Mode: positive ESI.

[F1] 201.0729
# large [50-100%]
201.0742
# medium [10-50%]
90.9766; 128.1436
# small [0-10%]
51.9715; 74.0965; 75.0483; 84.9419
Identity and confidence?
Tentative composition C7H14NaO5+. This scan alone may not settle the call. Eluted at 7.5 min.

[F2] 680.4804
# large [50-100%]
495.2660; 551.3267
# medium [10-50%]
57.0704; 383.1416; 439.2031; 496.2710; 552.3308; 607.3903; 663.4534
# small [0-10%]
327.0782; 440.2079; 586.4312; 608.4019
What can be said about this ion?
Likely Tris(2,4-di-tert-butylphenyl)phosphate, CC(C)(C)c1ccc(OP(=O)(Oc2ccc(C(C)(C)C)cc2C(C)(C)C)Oc2ccc(C(C)(C)C)cc2C(C)(C)C)c(C(C)(C)C)c1 (C42H63O4P, [M+NH4]+). Class: Organic phosphoric acids and derivatives. Eluted at 7.5 min.
Fragment ions: 663.4534 = C42H64O4P+ | 607.3903 = C38H56O4P+ | 551.3267 = C34H48O4P+ | 495.2660 = C30H40O4P+ | 439.2031 = C26H32O4P+ | 383.1416 = C22H24O4P+ | 327.0782 = C18H16O4P+ | 57.0704 = C4H9+
Structure candidates for C42H63O4P [M+NH4]+, most likely first: Tris(2,4-di-tert-butylphenyl)phosphate, CC(C)(C)c1ccc(OP(=O)(Oc2ccc(C(C)(C)C)cc2C(C)(C)C)Oc2ccc(C(C)(C)C)cc2C(C)(C)C)c(C(C)(C)C)c1: 0.86 | other: 0.14

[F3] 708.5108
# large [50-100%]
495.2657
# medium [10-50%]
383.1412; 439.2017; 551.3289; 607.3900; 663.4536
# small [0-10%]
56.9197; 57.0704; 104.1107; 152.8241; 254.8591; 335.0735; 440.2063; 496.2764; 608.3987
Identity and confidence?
Precursor loses C2H7N to 663.4536. Fragments with one fitting formula: 57.0704 C4H9+. Eluted at 7.5 min.

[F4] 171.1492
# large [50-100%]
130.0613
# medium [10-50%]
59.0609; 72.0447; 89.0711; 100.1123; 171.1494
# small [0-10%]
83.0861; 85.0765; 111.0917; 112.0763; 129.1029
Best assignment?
C9H19N2O+; most likely C9H18N2O as [M+H]+. No structure assigned. Eluted at 7.6 min.

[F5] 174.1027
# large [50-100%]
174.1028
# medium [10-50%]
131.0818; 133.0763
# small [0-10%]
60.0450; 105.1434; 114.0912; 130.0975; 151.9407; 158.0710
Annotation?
Tentative composition C10H12N3+. Possibly formed in the source. Eluted at 7.6 min.

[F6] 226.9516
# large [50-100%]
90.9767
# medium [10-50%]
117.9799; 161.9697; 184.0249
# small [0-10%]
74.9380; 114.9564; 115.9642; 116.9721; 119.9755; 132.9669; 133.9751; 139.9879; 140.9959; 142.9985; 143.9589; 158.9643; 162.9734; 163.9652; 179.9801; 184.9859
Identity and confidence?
Likely inorganic or metal-containing ion. Eluted at 7.6 min.

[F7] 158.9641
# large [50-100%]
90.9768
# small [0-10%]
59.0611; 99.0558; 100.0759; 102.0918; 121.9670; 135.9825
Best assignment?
No annotation. Eluted at 7.6 min.

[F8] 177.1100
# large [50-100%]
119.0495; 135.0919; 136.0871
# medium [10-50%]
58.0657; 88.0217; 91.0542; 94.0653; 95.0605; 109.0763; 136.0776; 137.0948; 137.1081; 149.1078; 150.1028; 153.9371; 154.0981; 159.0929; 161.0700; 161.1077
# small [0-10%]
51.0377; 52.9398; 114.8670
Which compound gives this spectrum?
Fragments with one fitting formula: 109.0763 C6H9N2+, 95.0605 C5H7N2+, 94.0653 C6H8N+, 58.0657 C3H8N+. Eluted at 7.7 min.

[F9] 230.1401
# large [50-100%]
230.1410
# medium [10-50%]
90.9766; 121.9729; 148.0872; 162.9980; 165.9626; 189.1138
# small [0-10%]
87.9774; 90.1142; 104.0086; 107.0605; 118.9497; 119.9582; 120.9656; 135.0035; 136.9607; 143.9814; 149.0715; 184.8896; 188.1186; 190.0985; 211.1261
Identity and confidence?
Tentative composition C12H16N5+. This scan alone may not settle the call. Eluted at 7.7 min.

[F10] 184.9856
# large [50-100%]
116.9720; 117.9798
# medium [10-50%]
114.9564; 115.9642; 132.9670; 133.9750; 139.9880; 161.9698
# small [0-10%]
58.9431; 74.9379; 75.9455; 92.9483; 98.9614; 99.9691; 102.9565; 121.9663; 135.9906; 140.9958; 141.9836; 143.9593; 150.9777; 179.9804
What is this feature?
Likely inorganic or metal-containing ion. Eluted at 7.7 min.

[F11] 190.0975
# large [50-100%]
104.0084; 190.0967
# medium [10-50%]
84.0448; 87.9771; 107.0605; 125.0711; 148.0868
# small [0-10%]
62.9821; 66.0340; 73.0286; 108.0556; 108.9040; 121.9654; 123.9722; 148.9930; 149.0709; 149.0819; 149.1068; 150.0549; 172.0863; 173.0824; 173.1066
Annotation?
Tentative composition C10H12N3O+. Eluted at 7.7 min.

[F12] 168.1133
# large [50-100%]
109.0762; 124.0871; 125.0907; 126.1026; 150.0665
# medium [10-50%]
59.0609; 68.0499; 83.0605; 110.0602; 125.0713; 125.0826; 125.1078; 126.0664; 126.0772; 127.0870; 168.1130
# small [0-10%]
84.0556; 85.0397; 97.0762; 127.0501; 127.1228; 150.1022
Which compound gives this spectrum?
Tentative composition C8H14N3O+. Eluted at 7.7 min.
Fragment ions: 168.1130 = C8H14N3O+ (precursor) | 150.1022 = C8H12N3+ | 127.0870 = C6H11N2O+ | 126.1026 = C6H12N3+ | 126.0664 = C5H8N3O+ | 125.1078 = C7H13N2+ | 125.0713 = C6H9N2O+ | 124.0871 = C6H10N3+ | 110.0602 = C6H8NO+ | 109.0762 = C6H9N2+ | 97.0762 = C5H9N2+ | 85.0397 = C3H5N2O+ | 84.0556 = C3H6N3+ | 83.0605 = C4H7N2+ | 68.0499 = C4H6N+ | 59.0609 = C2H7N2+

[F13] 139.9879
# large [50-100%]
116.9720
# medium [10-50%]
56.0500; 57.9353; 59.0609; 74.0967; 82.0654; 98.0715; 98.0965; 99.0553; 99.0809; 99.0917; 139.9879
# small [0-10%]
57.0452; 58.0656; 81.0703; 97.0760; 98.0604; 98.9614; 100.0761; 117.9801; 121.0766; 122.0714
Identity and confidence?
Not annotated. Eluted at 7.7 min.

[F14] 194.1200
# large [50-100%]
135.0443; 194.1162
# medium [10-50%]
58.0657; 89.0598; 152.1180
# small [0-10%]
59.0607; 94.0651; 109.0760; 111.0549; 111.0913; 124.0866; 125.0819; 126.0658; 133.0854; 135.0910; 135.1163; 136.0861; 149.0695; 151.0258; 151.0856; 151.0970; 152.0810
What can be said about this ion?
Fragments with one fitting formula: 89.0598 C4H9O2+, 58.0657 C3H8N+. Eluted at 7.7 min.

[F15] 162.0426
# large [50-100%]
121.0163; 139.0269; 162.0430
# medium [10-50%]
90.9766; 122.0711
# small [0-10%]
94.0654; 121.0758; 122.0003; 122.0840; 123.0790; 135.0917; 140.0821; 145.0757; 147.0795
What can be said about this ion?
Not annotated. Eluted at 7.7 min.

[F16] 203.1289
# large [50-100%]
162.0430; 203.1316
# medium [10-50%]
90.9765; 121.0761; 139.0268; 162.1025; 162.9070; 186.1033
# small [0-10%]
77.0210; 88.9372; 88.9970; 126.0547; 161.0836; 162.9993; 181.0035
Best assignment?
Precursor loses NH3 to 186.1033. Fragments with one fitting formula: 162.1025 C9H12N3+, 121.0761 C7H9N2+. Eluted at 7.8 min.

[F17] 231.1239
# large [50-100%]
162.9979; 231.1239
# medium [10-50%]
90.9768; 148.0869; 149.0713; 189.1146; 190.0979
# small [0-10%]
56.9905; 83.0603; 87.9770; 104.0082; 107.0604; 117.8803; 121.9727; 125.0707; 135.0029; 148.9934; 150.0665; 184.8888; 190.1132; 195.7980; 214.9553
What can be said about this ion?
The ion is C12H15N4O+. This scan alone may not settle the call. Eluted at 7.8 min.
Fragment ions: 231.1239 = C12H15N4O+ (precursor) | 190.0979 = C10H12N3O+ | 189.1146 = C10H13N4+ | 150.0665 = C7H8N3O+ | 149.0713 = C8H9N2O+ | 148.0869 = C8H10N3+ | 107.0604 = C6H7N2+ | 83.0603 = C4H7N2+

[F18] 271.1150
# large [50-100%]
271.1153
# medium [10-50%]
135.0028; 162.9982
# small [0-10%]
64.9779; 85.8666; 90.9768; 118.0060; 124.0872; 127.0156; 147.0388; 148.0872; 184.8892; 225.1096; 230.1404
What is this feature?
Likely inorganic or metal-containing ion. This scan alone may not settle the call. Eluted at 7.8 min.

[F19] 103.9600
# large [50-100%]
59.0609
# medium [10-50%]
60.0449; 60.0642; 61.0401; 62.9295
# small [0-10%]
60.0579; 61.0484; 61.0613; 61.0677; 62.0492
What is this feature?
No annotation. Eluted at 7.9 min.

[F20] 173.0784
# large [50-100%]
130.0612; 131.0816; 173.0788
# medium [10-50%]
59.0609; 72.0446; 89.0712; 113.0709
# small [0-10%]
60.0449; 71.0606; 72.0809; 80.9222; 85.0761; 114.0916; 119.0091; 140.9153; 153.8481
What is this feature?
Fragments with one fitting formula: 131.0816 C5H11N2O2+, 113.0709 C5H9N2O+. Eluted at 7.9 min.

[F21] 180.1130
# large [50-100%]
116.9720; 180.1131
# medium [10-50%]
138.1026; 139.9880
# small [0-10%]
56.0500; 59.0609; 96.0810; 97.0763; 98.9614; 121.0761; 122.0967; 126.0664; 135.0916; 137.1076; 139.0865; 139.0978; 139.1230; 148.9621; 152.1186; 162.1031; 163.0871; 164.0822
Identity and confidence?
C9H14N3O+; most likely C9H13N3O as [M+H]+. No structure assigned. Some main peaks are unassigned, so the spectrum may be mixed. Eluted at 7.9 min.

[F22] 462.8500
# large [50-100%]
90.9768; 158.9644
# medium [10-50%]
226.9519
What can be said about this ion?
Reads as salt cluster ion (C4H8O10Cl2Na6K+). Eluted at 7.9 min.

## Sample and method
Source given for the study: environmental samples
Instrument: Q Exactive
Preparation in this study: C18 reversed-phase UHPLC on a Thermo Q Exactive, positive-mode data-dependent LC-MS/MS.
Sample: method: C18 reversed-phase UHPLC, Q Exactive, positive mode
Dataset: EMP 500 Metabolomics
Accession: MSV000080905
